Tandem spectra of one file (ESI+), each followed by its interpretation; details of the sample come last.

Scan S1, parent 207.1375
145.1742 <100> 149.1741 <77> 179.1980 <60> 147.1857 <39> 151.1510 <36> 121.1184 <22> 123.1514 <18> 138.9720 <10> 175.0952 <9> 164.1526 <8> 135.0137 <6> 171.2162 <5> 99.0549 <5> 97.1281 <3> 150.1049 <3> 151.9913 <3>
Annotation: The ion is C13H19O2+. This scan alone may not settle the call. Some main peaks are unassigned, so the spectrum may be mixed. Retention time: 340 s.

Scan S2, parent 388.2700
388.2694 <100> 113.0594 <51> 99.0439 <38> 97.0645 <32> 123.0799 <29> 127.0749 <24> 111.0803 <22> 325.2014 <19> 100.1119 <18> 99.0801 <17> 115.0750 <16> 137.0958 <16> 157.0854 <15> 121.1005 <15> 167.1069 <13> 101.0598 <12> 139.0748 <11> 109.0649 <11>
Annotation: Low-mass fragments fit 121.1005 C9H13+, 109.0649 C7H9O+, 101.0598 C5H9O2+, 100.1119 C6H14N+. Tentative formulas, best first: C20H38NO6+, score 0.37. Retention time: 344 s.

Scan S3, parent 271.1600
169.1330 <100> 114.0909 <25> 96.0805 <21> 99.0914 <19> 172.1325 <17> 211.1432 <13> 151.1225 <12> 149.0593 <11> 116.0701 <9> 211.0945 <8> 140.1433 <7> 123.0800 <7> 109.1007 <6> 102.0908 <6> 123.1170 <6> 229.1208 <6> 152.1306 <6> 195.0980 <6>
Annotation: Low-mass fragments fit 151.1225 C9H15N2+, 140.1433 C9H18N+, 99.0914 C5H11N2+, 96.0805 C6H10N+. Retention time: 345 s.

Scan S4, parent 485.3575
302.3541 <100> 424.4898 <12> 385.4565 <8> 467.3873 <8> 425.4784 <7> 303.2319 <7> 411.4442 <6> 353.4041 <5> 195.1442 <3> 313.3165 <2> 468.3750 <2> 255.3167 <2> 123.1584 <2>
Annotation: Tentative composition C26H49N2O6+. This scan alone may not settle the call. Retention time: 347 s.

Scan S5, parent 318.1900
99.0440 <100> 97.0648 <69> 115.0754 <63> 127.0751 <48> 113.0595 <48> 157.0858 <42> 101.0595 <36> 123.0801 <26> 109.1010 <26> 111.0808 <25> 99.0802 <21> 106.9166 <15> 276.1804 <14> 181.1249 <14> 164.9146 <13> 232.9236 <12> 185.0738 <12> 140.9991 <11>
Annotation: Tentative composition C15H28NO6+. Retention time: 348 s.
Peak assignments: 276.1804 C13H26NO5+ loss of C2H2O; 157.0858 C8H13O3+ loss of C7H15NO3; 127.0751 C7H11O2+ loss of C8H17NO4; 123.0801 C8H11O+ loss of C7H17NO5; 115.0754 C6H11O2+; 113.0595 C6H9O2+; 111.0808 C7H11O+; 109.1010 C8H13+; 101.0595 C5H9O2+; 99.0802 C6H11O+; 99.0440 C5H7O2+; 97.0648 C6H9O+

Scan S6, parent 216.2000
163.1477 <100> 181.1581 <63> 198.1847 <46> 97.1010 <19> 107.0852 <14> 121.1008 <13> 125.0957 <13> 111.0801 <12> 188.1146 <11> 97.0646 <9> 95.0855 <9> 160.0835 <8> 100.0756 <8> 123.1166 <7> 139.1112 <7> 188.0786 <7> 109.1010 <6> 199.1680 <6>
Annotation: Unknown. Retention time: 348 s.

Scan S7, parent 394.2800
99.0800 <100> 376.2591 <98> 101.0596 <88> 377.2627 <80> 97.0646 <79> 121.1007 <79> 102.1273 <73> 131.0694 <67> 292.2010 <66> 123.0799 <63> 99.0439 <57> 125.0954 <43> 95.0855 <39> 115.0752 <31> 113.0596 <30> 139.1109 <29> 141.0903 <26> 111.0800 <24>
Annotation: Low-mass fragments fit 121.1007 C9H13+, 102.1273 C6H16N+, 95.0855 C7H11+. Retention time: 349 s.

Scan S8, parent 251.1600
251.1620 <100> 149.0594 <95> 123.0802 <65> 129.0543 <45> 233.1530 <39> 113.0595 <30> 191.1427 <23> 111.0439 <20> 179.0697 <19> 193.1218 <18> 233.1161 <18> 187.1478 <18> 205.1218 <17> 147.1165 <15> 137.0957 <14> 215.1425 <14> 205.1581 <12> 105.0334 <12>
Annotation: Tentative formulas, best first: C10H23N2O5+, score 0.15. Retention time: 352 s.

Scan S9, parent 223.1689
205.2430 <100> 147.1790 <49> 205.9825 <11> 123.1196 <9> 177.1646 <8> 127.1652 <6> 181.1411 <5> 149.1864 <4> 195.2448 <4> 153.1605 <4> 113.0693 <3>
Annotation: Tentative composition C14H23O2+. This scan alone may not settle the call. Some main peaks are unassigned, so the spectrum may be mixed. Retention time: 353 s.

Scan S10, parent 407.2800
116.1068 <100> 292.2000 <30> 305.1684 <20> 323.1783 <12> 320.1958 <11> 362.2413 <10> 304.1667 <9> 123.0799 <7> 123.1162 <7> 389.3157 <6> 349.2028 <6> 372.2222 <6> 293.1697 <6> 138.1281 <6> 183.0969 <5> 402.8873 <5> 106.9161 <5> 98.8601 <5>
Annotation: Low-mass fragments fit 138.1281 C9H16N+, 123.1162 C9H15+. Retention time: 355 s.

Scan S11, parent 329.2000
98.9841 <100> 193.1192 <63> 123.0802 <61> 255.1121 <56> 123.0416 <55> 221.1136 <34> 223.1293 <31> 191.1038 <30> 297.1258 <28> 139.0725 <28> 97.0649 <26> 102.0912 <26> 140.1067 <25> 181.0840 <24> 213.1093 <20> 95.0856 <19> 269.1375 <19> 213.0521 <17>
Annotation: Low-mass fragments fit 97.0649 C6H9O+, 95.0856 C7H11+. Retention time: 356 s.

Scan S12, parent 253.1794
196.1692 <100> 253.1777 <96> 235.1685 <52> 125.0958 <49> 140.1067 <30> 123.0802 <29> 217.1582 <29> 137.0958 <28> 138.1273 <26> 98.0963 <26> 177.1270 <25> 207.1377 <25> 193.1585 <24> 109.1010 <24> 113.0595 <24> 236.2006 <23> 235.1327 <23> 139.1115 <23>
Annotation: Likely formula C15H24O3 ([M+H]+, ion C15H25O3+). Retention time: 361 s.
Peak assignments: 253.1777 C15H25O3+ (precursor); 235.1685 C15H23O2+ loss of H2O; 217.1582 C15H21O+ loss of 2 H2O; 207.1377 C13H19O2+ loss of C2H6O; 193.1585 C13H21O+ loss of C2H4O2; 177.1270 C12H17O+ loss of C3H8O2; 139.1115 C9H15O+ loss of C6H10O2; 137.0958 C9H13O+ loss of C6H12O2; 125.0958 C8H13O+ loss of C7H12O2; 123.0802 C8H11O+ loss of C7H14O2; 113.0595 C6H9O2+ loss of C9H16O; 109.1010 C8H13+ loss of C7H12O3

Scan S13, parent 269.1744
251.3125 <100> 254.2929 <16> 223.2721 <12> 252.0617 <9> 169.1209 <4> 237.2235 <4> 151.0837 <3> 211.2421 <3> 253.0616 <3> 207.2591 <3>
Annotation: The ion is C15H25O4+. This scan alone may not settle the call. Some main peaks are unassigned, so the spectrum may be mixed. Retention time: 362 s.

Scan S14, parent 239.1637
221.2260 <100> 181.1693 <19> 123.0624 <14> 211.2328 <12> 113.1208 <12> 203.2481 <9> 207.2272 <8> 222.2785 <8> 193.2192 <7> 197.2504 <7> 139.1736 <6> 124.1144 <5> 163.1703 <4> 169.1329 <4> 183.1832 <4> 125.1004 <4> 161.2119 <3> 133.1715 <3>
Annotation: The ion is C14H23O3+. This scan alone may not settle the call. Some main peaks are unassigned, so the spectrum may be mixed. Retention time: 363 s.

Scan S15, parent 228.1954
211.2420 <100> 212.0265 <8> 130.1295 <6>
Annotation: The ion is C13H26NO2+. Some main peaks are unassigned, so the spectrum may be mixed. Retention time: 367 s.

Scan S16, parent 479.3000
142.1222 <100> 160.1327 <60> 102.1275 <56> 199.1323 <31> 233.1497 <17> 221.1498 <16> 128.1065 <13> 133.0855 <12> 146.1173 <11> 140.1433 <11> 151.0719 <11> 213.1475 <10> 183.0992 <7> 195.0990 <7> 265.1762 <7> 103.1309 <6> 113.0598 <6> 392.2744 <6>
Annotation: Low-mass fragments fit 140.1433 C9H18N+, 113.0598 C6H9O2+, 102.1275 C6H16N+. Retention time: 369 s.

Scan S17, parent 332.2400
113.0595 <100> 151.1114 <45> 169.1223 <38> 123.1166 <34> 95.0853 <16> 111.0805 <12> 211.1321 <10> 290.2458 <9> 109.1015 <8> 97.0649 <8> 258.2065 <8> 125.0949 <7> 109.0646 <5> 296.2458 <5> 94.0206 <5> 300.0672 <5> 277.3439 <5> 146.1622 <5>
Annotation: Low-mass fragments fit 123.1166 C9H15+, 111.0805 C7H11O+, 109.1015 C8H13+, 97.0649 C6H9O+, 95.0853 C7H11+. Tentative formulas, best first: C17H34NO5+, score 0.29. Retention time: 370 s.

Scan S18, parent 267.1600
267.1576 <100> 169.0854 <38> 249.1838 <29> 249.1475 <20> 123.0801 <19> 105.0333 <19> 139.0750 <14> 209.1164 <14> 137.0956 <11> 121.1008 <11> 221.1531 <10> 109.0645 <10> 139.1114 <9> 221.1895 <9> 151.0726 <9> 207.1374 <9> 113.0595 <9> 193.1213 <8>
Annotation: Likely formula C15H22O4 ([M+H]+, ion C15H23O4+). Retention time: 372 s.
Peak assignments: 267.1576 C15H23O4+ (precursor); 249.1475 C15H21O3+ loss of H2O; 221.1531 C14H21O2+ loss of CH2O2; 209.1164 C12H17O3+ loss of C3H6O; 207.1374 C13H19O2+ loss of C2H4O2; 193.1213 C12H17O2+ loss of C3H6O2; 169.0854 C9H13O3+ loss of C6H10O; 139.1114 C9H15O+ loss of C6H8O3; 139.0750 C8H11O2+ loss of C7H12O2; 137.0956 C9H13O+ loss of C6H10O3; 123.0801 C8H11O+ loss of C7H12O3; 121.1008 C9H13+ loss of C6H10O4; 113.0595 C6H9O2+ loss of C9H14O2; 109.0645 C7H9O+ loss of C8H14O3; 105.0333 C7H5O+ loss of C8H18O3

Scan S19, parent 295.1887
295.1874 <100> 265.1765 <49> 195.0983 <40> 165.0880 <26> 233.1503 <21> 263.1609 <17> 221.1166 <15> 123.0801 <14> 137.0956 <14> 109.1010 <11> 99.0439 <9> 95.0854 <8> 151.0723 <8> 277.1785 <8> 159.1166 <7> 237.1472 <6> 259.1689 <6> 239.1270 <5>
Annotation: Precursor loses H2O to 277.1785, 2 H2O to 259.1689, C4H8 to 239.1270. Low-mass fragments fit 159.1166 C12H15+, 109.1010 C8H13+, 95.0854 C7H11+. Retention time: 380 s.

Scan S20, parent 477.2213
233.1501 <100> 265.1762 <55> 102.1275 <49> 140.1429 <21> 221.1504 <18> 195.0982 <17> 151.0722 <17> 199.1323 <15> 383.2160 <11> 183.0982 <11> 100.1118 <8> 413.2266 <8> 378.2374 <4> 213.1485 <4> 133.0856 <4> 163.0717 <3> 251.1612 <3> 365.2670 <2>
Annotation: Low-mass fragments fit 140.1429 C9H18N+, 102.1275 C6H16N+, 100.1118 C6H14N+. Tentative formulas, best first: C24H33N2O8+, score 0.34. Retention time: 380 s.

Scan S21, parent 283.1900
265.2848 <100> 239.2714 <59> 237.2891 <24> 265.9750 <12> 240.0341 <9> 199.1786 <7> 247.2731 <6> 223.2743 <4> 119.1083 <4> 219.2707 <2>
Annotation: Tentative composition C16H27O4+. This scan alone may not settle the call. Some main peaks are unassigned, so the spectrum may be mixed. Retention time: 385 s.

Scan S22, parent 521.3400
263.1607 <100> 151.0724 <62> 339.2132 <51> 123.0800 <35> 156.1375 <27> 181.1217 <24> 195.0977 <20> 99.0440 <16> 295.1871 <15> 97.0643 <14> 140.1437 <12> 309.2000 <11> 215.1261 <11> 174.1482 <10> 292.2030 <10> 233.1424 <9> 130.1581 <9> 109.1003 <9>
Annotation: Low-mass fragments fit 140.1437 C9H18N+, 130.1581 C8H20N+, 109.1003 C8H13+. Retention time: 390 s.

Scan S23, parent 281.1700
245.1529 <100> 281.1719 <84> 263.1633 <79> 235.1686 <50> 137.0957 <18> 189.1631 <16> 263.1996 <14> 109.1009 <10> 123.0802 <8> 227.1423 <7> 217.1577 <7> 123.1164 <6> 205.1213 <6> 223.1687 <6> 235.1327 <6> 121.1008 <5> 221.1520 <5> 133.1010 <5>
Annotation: Low-mass fragments fit 123.1164 C9H15+. Retention time: 392 s.

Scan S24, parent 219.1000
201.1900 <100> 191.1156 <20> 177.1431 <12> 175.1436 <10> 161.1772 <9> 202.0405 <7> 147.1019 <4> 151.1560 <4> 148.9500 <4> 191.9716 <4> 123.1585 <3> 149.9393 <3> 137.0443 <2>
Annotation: The ion is C13H15O3+. This scan alone may not settle the call. Some main peaks are unassigned, so the spectrum may be mixed. Retention time: 393 s.

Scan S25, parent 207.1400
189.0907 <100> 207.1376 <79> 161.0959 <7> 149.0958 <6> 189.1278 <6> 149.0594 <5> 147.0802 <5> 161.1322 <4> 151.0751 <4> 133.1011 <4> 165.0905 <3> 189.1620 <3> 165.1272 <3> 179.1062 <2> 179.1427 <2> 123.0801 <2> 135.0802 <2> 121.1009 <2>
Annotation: The ion is C13H19O2+. Retention time: 403 s.

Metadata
Organism or sample type: Homo sapiens
MS platform: LTQ Orbitrap Velos
Preparation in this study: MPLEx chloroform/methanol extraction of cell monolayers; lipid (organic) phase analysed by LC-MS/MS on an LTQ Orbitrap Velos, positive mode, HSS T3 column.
Sample metadata: time: 12 h; material: primary human airway epithelial cells; method: lipidomics LC-MS/MS positive mode, HSS T3 column, LTQ Orbitrap Velos; treatment: icMERS-CoV infection
Study: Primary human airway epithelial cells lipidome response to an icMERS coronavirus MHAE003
Tags: omics, lipidomics, MERS-CoV, CoronaMassKB
Accession: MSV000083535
